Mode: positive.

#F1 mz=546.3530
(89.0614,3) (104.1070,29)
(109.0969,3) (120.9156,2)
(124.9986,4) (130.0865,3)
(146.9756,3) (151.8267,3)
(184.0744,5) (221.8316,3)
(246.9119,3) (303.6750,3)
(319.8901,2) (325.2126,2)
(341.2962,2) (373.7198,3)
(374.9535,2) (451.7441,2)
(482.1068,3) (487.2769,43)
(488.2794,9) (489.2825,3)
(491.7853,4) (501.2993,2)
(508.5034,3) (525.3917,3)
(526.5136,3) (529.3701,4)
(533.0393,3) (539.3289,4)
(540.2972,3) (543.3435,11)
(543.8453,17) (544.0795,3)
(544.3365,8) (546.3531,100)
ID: Ion formula C26H54NNaO7P+; adduct and structure open. Elutes at 491 s.

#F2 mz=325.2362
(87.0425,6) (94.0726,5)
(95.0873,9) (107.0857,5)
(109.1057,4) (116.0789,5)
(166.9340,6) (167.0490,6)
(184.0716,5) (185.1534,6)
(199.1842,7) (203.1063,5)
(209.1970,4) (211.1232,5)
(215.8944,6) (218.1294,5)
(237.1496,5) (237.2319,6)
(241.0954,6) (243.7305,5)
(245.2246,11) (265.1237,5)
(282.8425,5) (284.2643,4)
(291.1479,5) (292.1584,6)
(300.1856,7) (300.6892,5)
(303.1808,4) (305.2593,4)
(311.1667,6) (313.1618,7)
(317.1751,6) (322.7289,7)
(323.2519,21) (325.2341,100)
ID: Ion formula C17H34NaO4+; adduct and structure open. This ion alone may not settle the call. Elutes at 491 s.

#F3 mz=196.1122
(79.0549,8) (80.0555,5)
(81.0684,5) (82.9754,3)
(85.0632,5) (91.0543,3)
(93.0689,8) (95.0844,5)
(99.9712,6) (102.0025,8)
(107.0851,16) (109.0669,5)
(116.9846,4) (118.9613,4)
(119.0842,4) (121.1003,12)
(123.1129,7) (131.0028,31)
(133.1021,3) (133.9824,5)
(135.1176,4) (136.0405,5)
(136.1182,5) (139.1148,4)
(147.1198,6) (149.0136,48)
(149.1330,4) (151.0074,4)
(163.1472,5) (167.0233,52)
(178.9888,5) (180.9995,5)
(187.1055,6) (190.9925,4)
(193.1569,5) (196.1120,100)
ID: Ion formula probably C14H14N+. May be an in-source fragment. Much of the strong signal is not assigned to this ion. Elutes at 492 s.

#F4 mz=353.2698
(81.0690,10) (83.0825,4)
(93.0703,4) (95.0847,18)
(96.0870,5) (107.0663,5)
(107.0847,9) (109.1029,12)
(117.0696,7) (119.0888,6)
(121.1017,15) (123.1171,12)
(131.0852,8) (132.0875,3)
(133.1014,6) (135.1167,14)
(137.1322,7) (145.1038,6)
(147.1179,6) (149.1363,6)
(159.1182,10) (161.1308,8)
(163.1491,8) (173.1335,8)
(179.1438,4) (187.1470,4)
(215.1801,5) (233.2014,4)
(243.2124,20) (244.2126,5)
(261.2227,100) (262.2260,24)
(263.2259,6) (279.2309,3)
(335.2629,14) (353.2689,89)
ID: Ion formula C21H37O4+; adduct and structure open. This scan alone may not settle the call. Elutes at 492 s.

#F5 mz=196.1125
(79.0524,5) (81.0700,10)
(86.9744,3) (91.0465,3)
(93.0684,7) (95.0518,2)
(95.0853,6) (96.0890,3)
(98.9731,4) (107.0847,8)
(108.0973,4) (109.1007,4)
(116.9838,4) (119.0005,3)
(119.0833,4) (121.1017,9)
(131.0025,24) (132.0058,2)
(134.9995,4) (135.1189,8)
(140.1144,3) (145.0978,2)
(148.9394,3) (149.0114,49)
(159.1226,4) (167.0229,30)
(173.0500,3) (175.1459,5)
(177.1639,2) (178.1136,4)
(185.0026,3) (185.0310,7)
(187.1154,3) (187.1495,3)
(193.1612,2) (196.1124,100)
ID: Ion formula probably C14H14N+. May be an in-source fragment. Elutes at 494 s.

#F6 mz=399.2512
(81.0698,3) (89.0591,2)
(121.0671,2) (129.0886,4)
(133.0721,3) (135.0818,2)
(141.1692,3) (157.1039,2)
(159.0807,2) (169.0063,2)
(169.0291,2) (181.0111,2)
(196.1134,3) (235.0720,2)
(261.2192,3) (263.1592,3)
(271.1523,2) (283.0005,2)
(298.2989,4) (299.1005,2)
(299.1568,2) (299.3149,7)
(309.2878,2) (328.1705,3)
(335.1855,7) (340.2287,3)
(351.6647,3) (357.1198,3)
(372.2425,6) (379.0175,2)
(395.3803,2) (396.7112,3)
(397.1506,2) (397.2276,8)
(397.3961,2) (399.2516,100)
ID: Fragments with one fitting formula: 89.0591 C4H9O2+, 81.0698 C6H9+. Commonly read as 89.0591 (polyethylene glycol unit), though other structures fit. Elutes at 494 s.

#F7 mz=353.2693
(81.0689,9) [C6H9+] (93.0693,10) [C7H9+]
(95.0859,14) [C7H11+] (97.0684,3)
(107.0864,12) [C8H11+] (109.1025,19)
(117.0698,4) (119.0863,3)
(121.1023,21) (122.1051,4)
(123.1162,14) [C9H15+] (131.0882,6)
(133.1018,4) (135.1164,16) [C10H15+]
(137.1323,6) [C10H17+] (145.1024,6)
(147.1168,9) [C11H15+] (149.1337,15)
(159.1180,11) (161.1336,10)
(163.1493,17) (173.1334,8) [C13H17+]
(187.1464,4) (201.1633,3)
(205.1582,3) (219.1763,5)
(233.2275,5) (243.2123,15)
(244.2115,3) (261.1707,3)
(261.2209,100) [C18H29O+] (262.1908,4)
(262.2242,19) (263.2328,5)
(335.2683,6) (353.2691,76) [precursor]
ID: Likely formula C21H36O4 ([M+H]+, ion C21H37O4+). This scan alone may not settle the call. Elutes at 495 s.

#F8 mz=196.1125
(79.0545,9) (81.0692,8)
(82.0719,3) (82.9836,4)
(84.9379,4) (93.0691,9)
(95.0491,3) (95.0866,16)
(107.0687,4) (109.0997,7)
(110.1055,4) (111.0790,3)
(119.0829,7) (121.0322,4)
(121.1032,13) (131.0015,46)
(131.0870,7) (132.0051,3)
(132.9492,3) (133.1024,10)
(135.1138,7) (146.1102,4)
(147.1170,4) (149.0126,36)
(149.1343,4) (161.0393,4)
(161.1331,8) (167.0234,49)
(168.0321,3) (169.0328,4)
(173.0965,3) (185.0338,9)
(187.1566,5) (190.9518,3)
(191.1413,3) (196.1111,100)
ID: Unknown. Elutes at 495 s.

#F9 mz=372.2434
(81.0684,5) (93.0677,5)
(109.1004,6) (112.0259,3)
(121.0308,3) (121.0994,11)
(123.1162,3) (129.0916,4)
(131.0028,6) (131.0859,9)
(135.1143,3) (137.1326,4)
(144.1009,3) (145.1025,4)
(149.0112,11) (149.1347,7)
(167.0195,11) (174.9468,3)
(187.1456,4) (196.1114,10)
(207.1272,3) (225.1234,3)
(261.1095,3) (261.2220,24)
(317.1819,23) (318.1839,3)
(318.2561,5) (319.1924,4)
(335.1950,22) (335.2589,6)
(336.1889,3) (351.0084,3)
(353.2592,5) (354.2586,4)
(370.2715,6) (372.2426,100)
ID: Fragments with one fitting formula: 137.1326 C10H17+, 131.0859 C10H11+, 129.0916 C7H13O2+, 123.1162 C9H15+. Elutes at 495 s.

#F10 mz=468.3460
(75.0443,3) [C3H7O2+] (85.1020,2) [C6H13+]
(98.9841,3) [H4O4P+] (99.1162,1)
(124.0187,2) (142.0258,3) [C2H9NO4P+]
(155.0110,2) [C3H8O5P+] (173.0206,3) [C3H10O6P+]
(294.3180,1) (327.3292,3)
(407.2889,2) (425.3037,31) [C21H46O6P+]
(426.3046,5) (427.3122,1)
(450.3354,19) [C23H49NO5P+] (451.3375,3)
(452.3419,1) (466.3326,4)
(468.3455,100) [precursor]
ID: Tentatively the lipid LPE O-18:0 (C23H50NO6P, [M+H]+). Elutes at 496 s.

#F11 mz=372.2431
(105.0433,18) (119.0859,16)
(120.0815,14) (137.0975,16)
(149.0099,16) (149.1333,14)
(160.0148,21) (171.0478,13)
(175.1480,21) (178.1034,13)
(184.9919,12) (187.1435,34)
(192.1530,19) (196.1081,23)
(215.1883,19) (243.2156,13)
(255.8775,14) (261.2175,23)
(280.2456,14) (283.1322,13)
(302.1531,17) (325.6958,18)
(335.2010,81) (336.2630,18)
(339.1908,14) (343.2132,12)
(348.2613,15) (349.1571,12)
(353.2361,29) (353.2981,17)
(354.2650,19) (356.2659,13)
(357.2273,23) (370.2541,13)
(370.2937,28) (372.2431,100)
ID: Fragments with one fitting formula: 120.0815 C8H10N+, 119.0859 C9H11+. Commonly read as 120.0815 (phenylalanine immonium), though other structures fit. Elutes at 496 s.

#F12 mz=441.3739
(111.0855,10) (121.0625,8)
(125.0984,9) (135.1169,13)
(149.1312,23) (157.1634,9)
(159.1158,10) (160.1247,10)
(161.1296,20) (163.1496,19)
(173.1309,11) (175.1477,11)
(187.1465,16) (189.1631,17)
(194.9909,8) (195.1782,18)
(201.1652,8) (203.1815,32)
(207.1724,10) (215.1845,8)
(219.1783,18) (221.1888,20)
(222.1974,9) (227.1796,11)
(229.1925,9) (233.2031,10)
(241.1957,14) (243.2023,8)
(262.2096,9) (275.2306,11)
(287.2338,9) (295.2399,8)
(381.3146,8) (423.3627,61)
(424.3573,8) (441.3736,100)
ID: Ion formula C30H49O2+; adduct and structure open. Elutes at 497 s.

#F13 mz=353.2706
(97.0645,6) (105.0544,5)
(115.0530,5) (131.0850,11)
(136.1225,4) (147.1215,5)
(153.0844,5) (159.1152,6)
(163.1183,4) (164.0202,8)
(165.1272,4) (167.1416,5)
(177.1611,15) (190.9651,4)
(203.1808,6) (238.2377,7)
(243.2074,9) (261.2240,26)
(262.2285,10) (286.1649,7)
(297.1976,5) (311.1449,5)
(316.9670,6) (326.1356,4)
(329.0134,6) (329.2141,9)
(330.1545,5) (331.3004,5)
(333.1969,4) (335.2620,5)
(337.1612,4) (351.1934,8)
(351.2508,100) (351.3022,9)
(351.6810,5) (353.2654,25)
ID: Ion formula probably C21H37O4+. This scan alone may not settle the call. Elutes at 500 s.

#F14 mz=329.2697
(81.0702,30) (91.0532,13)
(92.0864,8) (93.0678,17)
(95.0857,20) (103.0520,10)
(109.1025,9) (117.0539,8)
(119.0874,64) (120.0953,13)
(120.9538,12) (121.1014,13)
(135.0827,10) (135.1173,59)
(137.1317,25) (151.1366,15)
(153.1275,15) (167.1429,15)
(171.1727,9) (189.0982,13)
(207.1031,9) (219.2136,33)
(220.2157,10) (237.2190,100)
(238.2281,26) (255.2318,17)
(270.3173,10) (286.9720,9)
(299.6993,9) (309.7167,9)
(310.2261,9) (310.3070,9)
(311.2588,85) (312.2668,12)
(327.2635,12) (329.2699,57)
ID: Ion formula C19H37O4+; adduct and structure open. Elutes at 501 s.

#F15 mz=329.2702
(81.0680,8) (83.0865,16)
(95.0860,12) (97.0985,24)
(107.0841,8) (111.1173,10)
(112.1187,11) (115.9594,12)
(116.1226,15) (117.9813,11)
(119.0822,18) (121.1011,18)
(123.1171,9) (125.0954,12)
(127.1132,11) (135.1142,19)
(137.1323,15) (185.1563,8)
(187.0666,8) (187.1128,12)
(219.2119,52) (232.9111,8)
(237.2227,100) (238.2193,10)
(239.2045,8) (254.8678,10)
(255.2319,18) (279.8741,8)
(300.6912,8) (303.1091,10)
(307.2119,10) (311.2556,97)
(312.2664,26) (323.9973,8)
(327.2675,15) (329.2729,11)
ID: Ion formula C19H37O4+; adduct and structure open. Elutes at 502 s.

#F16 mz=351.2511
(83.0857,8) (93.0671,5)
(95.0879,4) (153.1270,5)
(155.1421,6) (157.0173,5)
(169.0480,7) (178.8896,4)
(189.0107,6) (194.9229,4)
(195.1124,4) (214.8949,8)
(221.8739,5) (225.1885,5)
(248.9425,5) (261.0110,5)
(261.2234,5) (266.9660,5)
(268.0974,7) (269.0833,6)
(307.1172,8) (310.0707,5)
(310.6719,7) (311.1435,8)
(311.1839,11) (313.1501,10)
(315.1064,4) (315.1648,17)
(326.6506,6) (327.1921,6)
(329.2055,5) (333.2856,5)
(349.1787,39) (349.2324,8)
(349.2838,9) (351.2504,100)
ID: Ion formula C19H36NaO4+; adduct and structure open. This ion alone may not settle the call. Elutes at 502 s.

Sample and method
Organism: Mus musculus
Acquired on: maXis
Material: small intestine
Treatment: Streptococcus with saline
Data set: CalTech murine model autism study
